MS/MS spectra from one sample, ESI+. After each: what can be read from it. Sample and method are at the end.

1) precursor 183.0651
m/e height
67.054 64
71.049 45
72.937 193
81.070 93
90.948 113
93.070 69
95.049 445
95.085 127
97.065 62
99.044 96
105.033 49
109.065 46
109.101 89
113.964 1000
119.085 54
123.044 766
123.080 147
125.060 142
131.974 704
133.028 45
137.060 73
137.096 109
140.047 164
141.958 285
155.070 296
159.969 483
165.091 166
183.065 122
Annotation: Ion C9H11O4+, likely [M+H]+ of C9H10O4; structure open. Much of the strong signal is not assigned to this ion. It comes off at 5 s.

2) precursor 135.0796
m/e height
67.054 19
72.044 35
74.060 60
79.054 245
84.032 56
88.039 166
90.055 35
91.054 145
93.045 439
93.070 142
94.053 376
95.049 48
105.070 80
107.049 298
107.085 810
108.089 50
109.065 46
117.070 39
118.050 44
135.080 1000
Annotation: Neutral losses: CO to 107.085, C2H4 to 107.049, C2H2O to 93.070. Small ions: 109.065 C7H9O+, 107.085 C8H11+, 107.049 C7H7O+, 105.070 C8H9+, 95.049 C6H7O+, 93.070 C7H9+, 93.045 C5H5N2+, 91.054 C7H7+, 79.054 C6H7+. Possible markers: 91.054 (benzyl or tropylium). It comes off at 6 s.

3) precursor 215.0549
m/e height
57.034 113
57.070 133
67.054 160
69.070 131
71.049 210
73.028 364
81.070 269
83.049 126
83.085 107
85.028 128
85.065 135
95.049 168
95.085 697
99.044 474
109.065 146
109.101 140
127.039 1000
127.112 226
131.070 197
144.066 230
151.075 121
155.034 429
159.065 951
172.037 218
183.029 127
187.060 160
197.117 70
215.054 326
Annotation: Ion C9H11O6+, likely [M+H]+ of C9H10O6; structure open. It comes off at 7 s.
Annotated peaks: 215.054 = C9H11O6+ precursor | 187.060 = C8H11O5+ (CO lost) | 183.029 = C8H7O5+ (CH4O lost) | 172.037 = C7H8O5+• | 159.065 = C7H11O4+ (C2O2 lost) | 155.034 = C7H7O4+ (C2H4O2 lost) | 131.070 = C6H11O3+ (C3O3 lost) | 127.039 = C6H7O3+ (C3H4O3 lost) | 109.065 = C7H9O+ | 99.044 = C5H7O2+ | 95.049 = C6H7O+ | 85.065 = C5H9O+ | 85.028 = C4H5O2+ | 83.085 = C6H11+ | 83.049 = C5H7O+ | 81.070 = C6H9+ | 73.028 = C3H5O2+ | 71.049 = C4H7O+ | 69.070 = C5H9+ | 67.054 = C5H7+ | 57.034 = C3H5O+

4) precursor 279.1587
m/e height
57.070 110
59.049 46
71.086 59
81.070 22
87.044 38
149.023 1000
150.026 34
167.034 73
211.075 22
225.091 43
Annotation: [M+H]+ of C16H22O4; best candidate, uncertain: MEHP, CCCCC(CC)COC(=O)c1ccccc1C(=O)O. Class: Benzene and substituted derivatives. It comes off at 8 s.
Annotated peaks: 167.034 = C8H7O4+ | 149.023 = C8H5O3+ | 71.086 = C5H11+ | 59.049 = C3H7O+ | 57.070 = C4H9+
Chance of each structure for C16H22O4 [M+H]+: MEHP, CCCCC(CC)COC(=O)c1ccccc1C(=O)O: 0.64 | Octyl hydrogen phthalate, CCCCCCCCOC(=O)c1ccccc1C(=O)O: 0.04 | not listed: 0.32

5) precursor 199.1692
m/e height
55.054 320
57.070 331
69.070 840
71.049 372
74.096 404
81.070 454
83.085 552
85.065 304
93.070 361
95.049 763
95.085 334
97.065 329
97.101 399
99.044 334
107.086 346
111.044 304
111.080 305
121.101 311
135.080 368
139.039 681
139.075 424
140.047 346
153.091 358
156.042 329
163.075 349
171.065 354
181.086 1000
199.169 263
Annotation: Ion C12H23O2+, likely [M+H]+ of C12H22O2; structure open. It comes off at 8 s.
Annotated peaks: 199.169 = C12H23O2+ precursor | 121.101 = C9H13+ (C3H10O2 lost) | 111.080 = C7H11O+ (C5H12O lost) | 107.086 = C8H11+ (C4H12O2 lost) | 99.044 = C5H7O2+ | 97.101 = C7H13+ | 97.065 = C6H9O+ | 95.085 = C7H11+ | 95.049 = C6H7O+ | 93.070 = C7H9+ | 85.065 = C5H9O+ | 83.085 = C6H11+ | 81.070 = C6H9+ | 71.049 = C4H7O+ | 69.070 = C5H9+ | 57.070 = C4H9+ | 55.054 = C4H7+
Chance of each structure for C12H22O2 [M+H]+: 5-Dodecanolide, CCCCCCCC1CCCC(=O)O1: 0.14 | 3Z-Decenyl acetate, CCCCCCC=CCCOC(C)=O: 0.04 | not listed: 0.82

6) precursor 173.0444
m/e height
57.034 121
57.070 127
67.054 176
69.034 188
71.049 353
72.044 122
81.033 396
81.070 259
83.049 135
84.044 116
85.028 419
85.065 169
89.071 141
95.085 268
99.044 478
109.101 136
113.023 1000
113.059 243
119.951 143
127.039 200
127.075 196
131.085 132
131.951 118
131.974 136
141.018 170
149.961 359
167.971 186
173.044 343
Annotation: Ion formula probably C7H9O5+. It comes off at 8 s.
Annotated peaks: 173.044 = C7H9O5+ precursor | 141.018 = C6H5O4+ (CH4O lost) | 127.039 = C6H7O3+ (CH2O2 lost) | 113.023 = C5H5O3+ (C2H4O2 lost) | 99.044 = C5H7O2+ (C2H2O3 lost) | 85.065 = C5H9O+ (C2O4 lost) | 85.028 = C4H5O2+ (C3H4O3 lost) | 83.049 = C5H7O+ (C2H2O4 lost) | 81.033 = C5H5O+ (C2H4O4 lost) | 71.049 = C4H7O+ | 69.034 = C4H5O+ | 67.054 = C5H7+ | 57.070 = C4H9+ | 57.034 = C3H5O+

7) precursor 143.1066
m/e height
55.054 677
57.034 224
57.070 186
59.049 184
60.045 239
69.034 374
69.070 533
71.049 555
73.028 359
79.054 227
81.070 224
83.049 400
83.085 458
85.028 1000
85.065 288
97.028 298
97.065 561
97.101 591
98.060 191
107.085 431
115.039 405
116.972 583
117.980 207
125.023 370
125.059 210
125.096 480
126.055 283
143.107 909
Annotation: Ion C8H15O2+, likely [M+H]+ of C8H14O2; structure open. It comes off at 8 s.
Annotated peaks: 143.107 = C8H15O2+ precursor | 125.096 = C8H13O+ (H2O lost) | 107.085 = C8H11+ (2 H2O lost) | 97.101 = C7H13+ (CH2O2 lost) | 97.065 = C6H9O+ (C2H6O lost) | 85.065 = C5H9O+ (C3H6O lost) | 85.028 = C4H5O2+ (C4H10 lost) | 83.085 = C6H11+ (C2H4O2 lost) | 83.049 = C5H7O+ (C3H8O lost) | 81.070 = C6H9+ (C2H6O2 lost) | 79.054 = C6H7+ (C2H8O2 lost) | 73.028 = C3H5O2+ (C5H10 lost) | 71.049 = C4H7O+ (C4H8O lost) | 69.070 = C5H9+ (C3H6O2 lost) | 69.034 = C4H5O+ (C4H10O lost) | 59.049 = C3H7O+ (C5H8O lost) | 57.070 = C4H9+ (C4H6O2 lost) | 57.034 = C3H5O+ (C5H10O lost) | 55.054 = C4H7+ (C4H8O2 lost)

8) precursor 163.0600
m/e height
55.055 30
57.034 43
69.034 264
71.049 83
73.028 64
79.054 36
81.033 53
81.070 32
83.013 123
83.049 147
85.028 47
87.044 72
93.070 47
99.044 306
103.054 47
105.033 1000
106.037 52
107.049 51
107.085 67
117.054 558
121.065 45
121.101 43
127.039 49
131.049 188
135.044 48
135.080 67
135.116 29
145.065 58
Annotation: Composition C6H11O5+; not identified further. It comes off at 8 s.
Annotated peaks: 127.039 = C6H7O3+ (2 H2O lost) | 117.054 = C5H9O3+ (CH2O2 lost) | 99.044 = C5H7O2+ (CH2O2 + H2O lost) | 87.044 = C4H7O2+ (C2H4O3 lost) | 85.028 = C4H5O2+ (C2H6O3 lost) | 83.049 = C5H7O+ (CH4O4 lost) | 83.013 = C4H3O2+ (C2H8O3 lost) | 81.033 = C5H5O+ (CH6O4 lost) | 73.028 = C3H5O2+ (C3H6O3 lost) | 71.049 = C4H7O+ (C2H4O4 lost) | 69.034 = C4H5O+ (C2H6O4 lost) | 57.034 = C3H5O+

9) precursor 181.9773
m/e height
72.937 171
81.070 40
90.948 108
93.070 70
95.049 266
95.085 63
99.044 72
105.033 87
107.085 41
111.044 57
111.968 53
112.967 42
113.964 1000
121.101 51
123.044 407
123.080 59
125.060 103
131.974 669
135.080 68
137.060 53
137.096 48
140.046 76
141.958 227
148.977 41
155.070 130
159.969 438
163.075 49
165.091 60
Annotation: Reads as iron adduct ion (FeC5H6N2O2+). It comes off at 10 s.

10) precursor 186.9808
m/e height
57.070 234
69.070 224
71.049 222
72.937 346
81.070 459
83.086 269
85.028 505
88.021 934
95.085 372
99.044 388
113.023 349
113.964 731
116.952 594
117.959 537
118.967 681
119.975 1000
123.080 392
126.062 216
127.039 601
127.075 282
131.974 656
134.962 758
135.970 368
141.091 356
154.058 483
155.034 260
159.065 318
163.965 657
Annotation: Reads as inorganic or metal-containing ion. It comes off at 11 s.

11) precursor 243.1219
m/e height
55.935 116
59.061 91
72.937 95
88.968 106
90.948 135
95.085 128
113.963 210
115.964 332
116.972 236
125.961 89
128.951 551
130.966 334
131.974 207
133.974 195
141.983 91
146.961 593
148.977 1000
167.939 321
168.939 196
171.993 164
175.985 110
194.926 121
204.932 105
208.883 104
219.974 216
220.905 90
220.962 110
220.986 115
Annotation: Small ions: 95.085 C7H11+, 59.061 C2H7N2+. It comes off at 12 s.

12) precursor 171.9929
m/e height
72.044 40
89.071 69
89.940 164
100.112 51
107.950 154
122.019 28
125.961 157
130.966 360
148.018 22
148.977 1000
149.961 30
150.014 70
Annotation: Reads as inorganic or metal-containing ion. It comes off at 13 s.

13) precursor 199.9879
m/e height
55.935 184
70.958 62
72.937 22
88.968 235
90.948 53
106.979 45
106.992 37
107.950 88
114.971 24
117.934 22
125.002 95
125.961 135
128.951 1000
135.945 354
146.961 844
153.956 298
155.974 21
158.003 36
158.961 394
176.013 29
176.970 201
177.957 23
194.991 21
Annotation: Reads as inorganic or metal-containing ion. It comes off at 13 s.

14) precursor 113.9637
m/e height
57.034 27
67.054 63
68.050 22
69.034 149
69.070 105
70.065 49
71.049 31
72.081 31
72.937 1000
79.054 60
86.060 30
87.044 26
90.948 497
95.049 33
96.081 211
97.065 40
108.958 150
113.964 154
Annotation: Reads as iron adduct ion (FeC2H4NO+). This scan alone may not settle the call. It comes off at 13 s.

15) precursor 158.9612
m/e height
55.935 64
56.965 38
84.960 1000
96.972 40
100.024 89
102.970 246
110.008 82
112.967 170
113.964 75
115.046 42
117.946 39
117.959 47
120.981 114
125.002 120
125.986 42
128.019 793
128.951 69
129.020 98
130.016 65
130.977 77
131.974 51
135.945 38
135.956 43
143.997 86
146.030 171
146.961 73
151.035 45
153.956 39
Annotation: Reads as inorganic or metal-containing ion. It comes off at 14 s.

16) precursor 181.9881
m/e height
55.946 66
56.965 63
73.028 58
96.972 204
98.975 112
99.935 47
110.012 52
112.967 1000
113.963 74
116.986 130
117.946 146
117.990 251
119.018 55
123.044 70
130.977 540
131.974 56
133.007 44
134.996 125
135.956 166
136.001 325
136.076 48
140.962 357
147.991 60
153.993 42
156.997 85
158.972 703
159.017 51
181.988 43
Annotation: Reads as inorganic or metal-containing ion. This scan alone may not settle the call. It comes off at 14 s.

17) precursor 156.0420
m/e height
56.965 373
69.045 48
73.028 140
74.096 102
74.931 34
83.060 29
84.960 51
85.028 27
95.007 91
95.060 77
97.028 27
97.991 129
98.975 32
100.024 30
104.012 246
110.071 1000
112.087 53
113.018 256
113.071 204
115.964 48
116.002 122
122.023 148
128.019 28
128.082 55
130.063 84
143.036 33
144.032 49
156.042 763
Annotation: Small ions: 73.028 C3H5O2+. It comes off at 15 s.

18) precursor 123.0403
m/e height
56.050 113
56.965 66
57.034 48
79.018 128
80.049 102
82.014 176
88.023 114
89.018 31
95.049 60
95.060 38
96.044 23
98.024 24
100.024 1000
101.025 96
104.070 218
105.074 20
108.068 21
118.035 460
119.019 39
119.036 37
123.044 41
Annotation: Reads as magnesium adduct ion (MgC4H7N2O+). This scan alone may not settle the call. It comes off at 15 s.

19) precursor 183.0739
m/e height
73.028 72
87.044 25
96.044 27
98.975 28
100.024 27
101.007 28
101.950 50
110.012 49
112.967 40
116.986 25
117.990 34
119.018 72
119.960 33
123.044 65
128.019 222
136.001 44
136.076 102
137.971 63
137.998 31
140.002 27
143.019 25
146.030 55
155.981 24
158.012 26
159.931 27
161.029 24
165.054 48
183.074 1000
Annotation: Ion formula probably C6H12N2NaO3+. This ion alone may not settle the call. It comes off at 16 s.

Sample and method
Source given for the study: built environment
Instrument: Q Exactive
Study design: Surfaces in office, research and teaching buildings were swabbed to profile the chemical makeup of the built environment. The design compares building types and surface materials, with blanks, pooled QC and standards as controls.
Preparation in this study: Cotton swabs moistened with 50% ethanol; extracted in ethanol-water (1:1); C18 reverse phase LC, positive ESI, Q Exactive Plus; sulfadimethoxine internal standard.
Run details: setting: teaching building; surface location: floor_addIfOfficeOrLab; extract: 50% ethanol; material: metal surface swab; method: C18 positive ESI Q Exactive Plus
Project: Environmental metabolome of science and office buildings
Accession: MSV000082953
